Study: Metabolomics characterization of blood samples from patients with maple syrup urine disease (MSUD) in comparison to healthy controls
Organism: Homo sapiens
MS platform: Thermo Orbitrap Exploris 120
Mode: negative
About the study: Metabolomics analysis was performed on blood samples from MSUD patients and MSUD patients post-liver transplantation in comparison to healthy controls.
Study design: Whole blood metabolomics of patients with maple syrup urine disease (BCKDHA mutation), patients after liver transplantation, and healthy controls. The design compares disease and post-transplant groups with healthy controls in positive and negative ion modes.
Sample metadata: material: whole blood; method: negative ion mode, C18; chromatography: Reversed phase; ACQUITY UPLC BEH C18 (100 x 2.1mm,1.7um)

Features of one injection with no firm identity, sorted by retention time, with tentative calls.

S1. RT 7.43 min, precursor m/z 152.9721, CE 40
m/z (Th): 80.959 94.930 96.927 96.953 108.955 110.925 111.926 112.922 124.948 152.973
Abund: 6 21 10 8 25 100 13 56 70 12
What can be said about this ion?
Likely inorganic or metal-containing ion. Confidence 0.80.

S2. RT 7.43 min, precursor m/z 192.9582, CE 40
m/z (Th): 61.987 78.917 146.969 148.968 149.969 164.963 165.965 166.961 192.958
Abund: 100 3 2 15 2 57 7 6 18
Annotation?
Likely inorganic or metal-containing ion. This scan alone may not settle the call. Confidence 0.78.

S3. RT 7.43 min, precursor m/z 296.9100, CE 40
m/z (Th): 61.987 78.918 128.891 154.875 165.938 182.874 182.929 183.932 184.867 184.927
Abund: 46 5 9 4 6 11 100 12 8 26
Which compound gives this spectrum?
Likely inorganic or metal-containing ion. Confidence 0.80.
